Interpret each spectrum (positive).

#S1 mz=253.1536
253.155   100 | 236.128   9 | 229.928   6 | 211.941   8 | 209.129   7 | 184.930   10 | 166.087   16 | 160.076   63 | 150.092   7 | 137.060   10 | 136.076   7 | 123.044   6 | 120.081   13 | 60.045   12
Losses from the precursor: NH3 to 236.128. By mass alone: 166.087 C9H12NO2+, 120.081 C8H10N+, 60.045 C2H6NO+. Often a marker: 120.081 (phenylalanine immonium); isomers are possible. Elutes at 1.0 min.

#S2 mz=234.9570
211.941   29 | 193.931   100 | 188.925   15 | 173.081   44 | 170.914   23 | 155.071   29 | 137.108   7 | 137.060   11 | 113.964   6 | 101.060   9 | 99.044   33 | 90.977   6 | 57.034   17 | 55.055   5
Reads as inorganic or metal-containing ion. A better scan would help confirm this. Confidence 0.78. Elutes at 1.0 min.

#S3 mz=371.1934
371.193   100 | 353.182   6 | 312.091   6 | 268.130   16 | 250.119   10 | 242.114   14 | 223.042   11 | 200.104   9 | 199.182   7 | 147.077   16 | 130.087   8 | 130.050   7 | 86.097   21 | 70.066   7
Candidate ion formulas, none certain: C16H27N4O6+, score 0.28. Losses from the precursor: H2O to 353.182. By mass alone: 147.077 C5H11N2O3+, 130.087 C6H12NO2+, 86.097 C5H12N+. Often a marker: 86.097 (leucine or isoleucine immonium); isomers are possible. Elutes at 1.0 min.

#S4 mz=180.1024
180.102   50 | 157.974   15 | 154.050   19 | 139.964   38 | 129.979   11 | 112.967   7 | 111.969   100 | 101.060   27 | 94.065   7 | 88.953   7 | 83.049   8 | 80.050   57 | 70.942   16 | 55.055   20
Ion formula probably C10H14NO2+. A better scan would help confirm this. Much of the strong signal is not assigned to this ion. Elutes at 1.0 min.

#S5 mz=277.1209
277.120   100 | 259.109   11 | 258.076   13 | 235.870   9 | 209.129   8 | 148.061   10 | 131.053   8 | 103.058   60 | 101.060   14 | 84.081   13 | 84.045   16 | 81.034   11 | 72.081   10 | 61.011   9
By mass alone: 101.060 C5H9O2+, 84.081 C5H10N+, 84.045 C4H6NO+. Often a marker: 84.081 (lysine or pipecolate immonium), 84.045 (glutamate or glutamine fragment); isomers are possible. Elutes at 1.0 min.

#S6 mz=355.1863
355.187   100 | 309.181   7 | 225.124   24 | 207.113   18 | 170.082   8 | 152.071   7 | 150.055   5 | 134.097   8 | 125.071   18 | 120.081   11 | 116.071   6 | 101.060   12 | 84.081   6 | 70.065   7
Candidate ion formulas, none certain: C17H27N2O6+, score 0.83. If right, neutral C17H26N2O6, [M+H]+. Losses from the precursor: CH2O2 to 309.181. By mass alone: 125.071 C6H9N2O+, 120.081 C8H10N+, 101.060 C5H9O2+. Often a marker: 120.081 (phenylalanine immonium); isomers are possible. Elutes at 1.0 min.

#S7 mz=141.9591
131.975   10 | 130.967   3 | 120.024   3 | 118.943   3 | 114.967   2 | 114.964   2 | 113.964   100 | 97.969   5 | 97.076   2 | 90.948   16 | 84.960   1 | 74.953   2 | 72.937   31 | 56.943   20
Reads as inorganic or metal-containing ion. Confidence 0.80. Elutes at 1.0 min.

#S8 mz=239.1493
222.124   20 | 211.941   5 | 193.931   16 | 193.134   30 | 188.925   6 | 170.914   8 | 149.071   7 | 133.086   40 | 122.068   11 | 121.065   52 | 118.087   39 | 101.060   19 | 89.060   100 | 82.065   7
Assigned ions: 133.086 C6H13O3+, 121.065 C8H9O+, 89.060 C4H9O2+. [M+H]+ of C10H22O6; a weak lead is pentaethylene glycol, OCCOCCOCCOCCOCCO or something close to it. Confidence 0.58. Elutes at 1.0 min.
Possible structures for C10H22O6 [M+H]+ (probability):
  pentaethylene glycol, OCCOCCOCCOCCOCCO, p=0.45
  not listed, p=0.55

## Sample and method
Organism: Homo sapiens
MS platform: Q Exactive
Material: feces
Material form: aqueous
Extract: methanol-water (1:1)
Method: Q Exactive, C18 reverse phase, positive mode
Treatment: vegan diet
Data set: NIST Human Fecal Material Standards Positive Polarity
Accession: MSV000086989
